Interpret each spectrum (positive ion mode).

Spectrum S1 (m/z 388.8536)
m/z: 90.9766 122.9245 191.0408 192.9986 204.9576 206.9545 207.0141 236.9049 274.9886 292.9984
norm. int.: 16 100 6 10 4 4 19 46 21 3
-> Likely inorganic or metal-containing ion. Confidence 0.80. tR 63 s.

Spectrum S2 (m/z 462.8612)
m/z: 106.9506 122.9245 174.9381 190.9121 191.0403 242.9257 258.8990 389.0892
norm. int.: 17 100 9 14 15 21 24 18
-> Likely inorganic or metal-containing ion. Confidence 0.80. tR 63 s.

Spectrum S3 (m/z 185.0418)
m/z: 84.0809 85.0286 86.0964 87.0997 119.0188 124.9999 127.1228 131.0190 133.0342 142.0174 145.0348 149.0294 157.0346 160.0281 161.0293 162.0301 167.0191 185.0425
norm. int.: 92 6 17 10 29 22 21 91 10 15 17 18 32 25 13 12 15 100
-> Low-mass fragments fit 85.0286 C4H5O2+. tR 64 s.

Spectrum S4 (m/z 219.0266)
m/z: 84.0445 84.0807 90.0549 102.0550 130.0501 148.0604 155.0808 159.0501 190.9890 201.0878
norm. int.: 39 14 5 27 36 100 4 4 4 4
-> Low-mass fragments fit 130.0501 C5H8NO3+, 102.0550 C4H8NO2+, 84.0445 C4H6NO+. tR 64 s.

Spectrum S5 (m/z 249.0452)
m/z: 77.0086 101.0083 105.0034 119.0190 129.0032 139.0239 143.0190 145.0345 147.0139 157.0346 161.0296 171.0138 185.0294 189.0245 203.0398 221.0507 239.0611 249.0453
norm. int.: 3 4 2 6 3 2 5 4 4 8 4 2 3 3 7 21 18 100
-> Mass differences fit CO to 221.0507, CH2O2 to 203.0398, C2H4O2 to 189.0245, CH2O2 + H2O to 185.0294. tR 65 s.

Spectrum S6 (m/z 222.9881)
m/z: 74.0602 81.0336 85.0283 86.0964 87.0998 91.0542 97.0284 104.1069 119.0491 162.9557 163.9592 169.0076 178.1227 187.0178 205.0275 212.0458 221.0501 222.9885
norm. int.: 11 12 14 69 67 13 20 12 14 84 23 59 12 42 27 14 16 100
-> No confident match or formula. tR 66 s.

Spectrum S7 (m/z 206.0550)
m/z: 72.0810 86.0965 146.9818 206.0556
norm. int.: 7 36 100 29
assignment: [C4H10N+ loss of CH4NaO4P] [C5H12N+ loss of H2NaO4P] [C2H5NaO4P+ loss of C3H9N] [C5H14NNaO4P+ (precursor)]
-> Likely Phosphocholine, C[N+](C)(C)CCOP(=O)([O-])O (C5H14NO4P, [M+Na]+). Likely class: Organic phosphoric acids and derivatives. Confidence 0.89. tR 67 s.
Chance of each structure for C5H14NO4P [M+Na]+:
- Phosphocholine, C[N+](C)(C)CCOP(=O)([O-])O, p=0.89
- other, p=0.11

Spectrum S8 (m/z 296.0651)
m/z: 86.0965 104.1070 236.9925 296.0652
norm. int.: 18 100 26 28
assignment: [C5H12N+] [C5H14NO+ choline] [C5H11KO6P+ (*CCOP(=O)([O-])OCC(O)CO)] [C8H20KNO6P+ (precursor)]
-> Likely Glycero-3-phosphocholine, C[N+](C)(C)CCOP(=O)([O-])OCC(O)CO (C8H20NO6P, [M+K]+). Confidence 0.87. tR 67 s.
Chance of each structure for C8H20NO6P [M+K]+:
- Glycero-3-phosphocholine, C[N+](C)(C)CCOP(=O)([O-])OCC(O)CO, p=0.87
- other, p=0.13

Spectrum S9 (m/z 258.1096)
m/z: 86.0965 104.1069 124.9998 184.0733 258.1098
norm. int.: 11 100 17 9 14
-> Candidate ion formulas, none certain: C8H21NO6P+ 0.63; C10H21KNO4+ 0.10; C13H17NNaO3+ 0.08. If C8H21NO6P+: assigned ions: 184.0733 C5H15NO4P+, 124.9998 C2H6O4P+, 104.1069 C5H14NO+, 86.0965 C5H12N+. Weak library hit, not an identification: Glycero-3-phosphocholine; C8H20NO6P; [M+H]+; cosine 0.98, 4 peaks. tR 67 s.

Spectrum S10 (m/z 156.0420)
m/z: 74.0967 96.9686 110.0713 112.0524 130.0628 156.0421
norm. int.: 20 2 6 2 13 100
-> Ion formula probably C5H11KNO2+. This ion alone may not settle the call. tR 68 s.

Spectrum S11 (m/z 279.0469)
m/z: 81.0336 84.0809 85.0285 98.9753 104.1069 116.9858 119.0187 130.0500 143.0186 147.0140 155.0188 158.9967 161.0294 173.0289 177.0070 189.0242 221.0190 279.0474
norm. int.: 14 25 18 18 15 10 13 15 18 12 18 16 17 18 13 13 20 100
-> Low-mass fragments fit 85.0285 C4H5O2+. tR 69 s.

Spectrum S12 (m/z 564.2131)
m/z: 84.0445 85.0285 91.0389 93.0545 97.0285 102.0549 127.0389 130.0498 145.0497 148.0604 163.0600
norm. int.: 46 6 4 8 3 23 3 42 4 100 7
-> Low-mass fragments fit 130.0498 C5H8NO3+, 102.0549 C4H8NO2+, 93.0545 C3H9O3+, 85.0285 C4H5O2+, 84.0445 C4H6NO+. tR 69 s.

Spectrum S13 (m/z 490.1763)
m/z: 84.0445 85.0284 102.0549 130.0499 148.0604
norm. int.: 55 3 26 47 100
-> Probably not a sample metabolite as such: magnesium adduct ion, MgC17H30N4O11+. Confidence 0.56. tR 70 s.

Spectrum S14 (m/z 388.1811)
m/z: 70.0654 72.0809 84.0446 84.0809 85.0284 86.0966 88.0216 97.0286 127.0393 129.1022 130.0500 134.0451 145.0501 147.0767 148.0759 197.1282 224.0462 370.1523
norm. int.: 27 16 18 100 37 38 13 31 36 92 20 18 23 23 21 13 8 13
assignment: - - - - [C4H5O2+] - - [C5H5O2+] [C6H7O3+] - - - [C6H9O4+] - - - - -
-> Ion formula C14H30NO11+; adduct and structure open. This scan alone may not settle the call. Confidence 0.93. tR 73 s.

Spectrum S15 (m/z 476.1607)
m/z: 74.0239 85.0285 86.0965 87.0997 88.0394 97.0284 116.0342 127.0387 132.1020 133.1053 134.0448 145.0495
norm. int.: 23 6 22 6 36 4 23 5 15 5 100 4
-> Low-mass fragments fit 116.0342 C4H6NO3+, 88.0394 C3H6NO2+, 86.0965 C5H12N+, 85.0285 C4H5O2+, 74.0239 C2H4NO2+. tR 74 s.

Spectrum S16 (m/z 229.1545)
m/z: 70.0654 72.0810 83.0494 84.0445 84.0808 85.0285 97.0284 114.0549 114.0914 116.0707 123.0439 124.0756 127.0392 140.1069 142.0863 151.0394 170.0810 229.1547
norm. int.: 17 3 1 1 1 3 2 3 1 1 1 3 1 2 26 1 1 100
assignment: [C4H8N+ pyrrolinium (proline/pyrrolidine immonium)] [C4H10N+ loss of C7H11NO3] - - [C5H10N+ loss of C6H11NO3] [C4H5O2+ loss of C7H16N2O] [C5H5O2+ loss of C6H16N2O] [C5H8NO2+ loss of C6H13NO] [C6H12NO+ loss of C5H9NO2] - - [C7H10NO+ loss of C4H11NO2] - [C8H14NO+ loss of C3H7NO2] [C7H12NO2+ loss of C4H9NO] - [C8H12NO3+ loss of C3H9N] [C11H21N2O3+ (precursor)]
-> Likely Tmap, CC(C(=O)N1CCCC1C(=O)[O-])[N+](C)(C)C (C11H21N2O3, [M]+). Likely class: Carboxylic acids and derivatives. Confidence 0.70. tR 75 s.
Chance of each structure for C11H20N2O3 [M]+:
- Tmap, CC(C(=O)N1CCCC1C(=O)[O-])[N+](C)(C)C, p=0.70
- other, p=0.30

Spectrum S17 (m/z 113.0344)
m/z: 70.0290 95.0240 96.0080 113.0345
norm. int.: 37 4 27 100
assignment: [C3H4NO+ loss of HNCO] [C4H3N2O+ loss of H2O] [C4H2NO2+ loss of NH3] [C4H5N2O2+ (precursor)]
-> Likely Uracil, O=c1cc[nH]c(=O)[nH]1 (C4H4N2O2, [M+H]+). Confidence 0.80. tR 75 s.
Chance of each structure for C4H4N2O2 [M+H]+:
- Uracil, O=c1cc[nH]c(=O)[nH]1, p=0.80
- other, p=0.20

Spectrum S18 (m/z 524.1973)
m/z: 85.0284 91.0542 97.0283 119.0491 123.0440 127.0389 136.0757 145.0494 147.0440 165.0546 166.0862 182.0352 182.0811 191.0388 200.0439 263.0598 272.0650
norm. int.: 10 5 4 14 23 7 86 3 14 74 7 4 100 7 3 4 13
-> Low-mass fragments fit 91.0542 C7H7+, 85.0284 C4H5O2+. tR 75 s.

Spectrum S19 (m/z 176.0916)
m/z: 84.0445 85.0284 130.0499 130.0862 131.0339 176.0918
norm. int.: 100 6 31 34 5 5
assignment: [C4H6NO+ loss of C3H8O3] [C4H5O2+ loss of C3H9NO2] [C5H8NO3+ loss of C2H6O] [C6H12NO2+ loss of CH2O2] [C5H7O4+ loss of C2H7N] [C7H14NO4+ (precursor)]
-> Likely Poly(gamma-ethyl L-glutamate), CCOC(=O)CCC(N)C(=O)O (C7H13NO4, [M+H]+). Confidence 0.77. tR 76 s.
Chance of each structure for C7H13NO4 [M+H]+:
- Poly(gamma-ethyl L-glutamate), CCOC(=O)CCC(N)C(=O)O, p=0.77
- other, p=0.23

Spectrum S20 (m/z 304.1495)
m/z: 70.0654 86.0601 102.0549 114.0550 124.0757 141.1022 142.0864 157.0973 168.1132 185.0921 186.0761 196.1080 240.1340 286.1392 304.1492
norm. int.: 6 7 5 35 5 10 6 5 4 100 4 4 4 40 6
assignment: [C4H8N+] [C4H8NO+] [C4H8NO2+] [C5H8NO2+ (*CN1CCC1C(=O)O)] [C7H10NO+ loss of C5H12N2O5] [C7H13N2O+ loss of C5H9NO5] [C7H12NO2+ loss of C5H10N2O4] [C7H13N2O2+ loss of C5H9NO4] - [C8H13N2O3+ loss of C4H9NO3] - - [C11H18N3O3+ loss of CH2O2 + H2O] [C12H20N3O5+ loss of H2O] [C12H22N3O6+ (precursor)]
-> Likely Nicotianamine, NC(CCNC(CCN1CCC1C(=O)O)C(=O)O)C(=O)O (C12H21N3O6, [M+H]+). Confidence 0.75. tR 76 s.
Chance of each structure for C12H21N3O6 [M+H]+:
- Nicotianamine, NC(CCNC(CCN1CCC1C(=O)O)C(=O)O)C(=O)O, p=0.75
- other, p=0.25

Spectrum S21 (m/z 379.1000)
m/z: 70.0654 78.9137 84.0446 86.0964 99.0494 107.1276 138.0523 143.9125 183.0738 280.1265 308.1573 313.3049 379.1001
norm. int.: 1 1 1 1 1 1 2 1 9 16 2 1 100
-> Ion formula probably C13H24KO10+. This ion alone may not settle the call. tR 76 s.

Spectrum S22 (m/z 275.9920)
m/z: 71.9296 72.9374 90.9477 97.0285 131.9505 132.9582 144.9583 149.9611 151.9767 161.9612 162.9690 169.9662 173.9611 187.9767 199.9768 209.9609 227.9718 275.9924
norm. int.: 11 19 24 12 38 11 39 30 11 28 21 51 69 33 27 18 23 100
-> Likely inorganic or metal-containing ion. Confidence 0.80. tR 78 s.

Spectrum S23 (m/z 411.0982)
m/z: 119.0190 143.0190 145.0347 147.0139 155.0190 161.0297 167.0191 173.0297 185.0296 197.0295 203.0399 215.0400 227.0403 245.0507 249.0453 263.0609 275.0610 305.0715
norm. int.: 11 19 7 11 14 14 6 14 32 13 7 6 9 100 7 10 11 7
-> Candidate ion formulas, none certain: C12H19N4O12+ 0.21. tR 79 s.

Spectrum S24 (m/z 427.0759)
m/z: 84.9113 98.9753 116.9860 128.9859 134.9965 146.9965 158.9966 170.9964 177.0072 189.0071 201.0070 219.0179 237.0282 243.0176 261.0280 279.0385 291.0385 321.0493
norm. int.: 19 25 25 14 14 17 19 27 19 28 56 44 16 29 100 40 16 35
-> Likely metal adduct ion. Confidence 0.58. tR 81 s.

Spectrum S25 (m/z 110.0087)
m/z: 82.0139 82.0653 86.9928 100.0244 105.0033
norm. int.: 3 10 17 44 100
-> Probably not a sample metabolite as such: magnesium adduct ion, MgC3H4NO2+. Confidence 0.96. tR 82 s.

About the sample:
Species: Solanum lycopersicum
Instrument: Q Exactive
Preparation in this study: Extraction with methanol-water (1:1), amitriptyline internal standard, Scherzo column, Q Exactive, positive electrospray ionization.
Extract: methanol-water (1:1)
Time: 2 days post planting
Material: Seedling
Method: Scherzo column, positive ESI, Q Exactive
Dataset: Tomato Endophyte Positive Mode
Tags: Tomato, Endophyte
Repository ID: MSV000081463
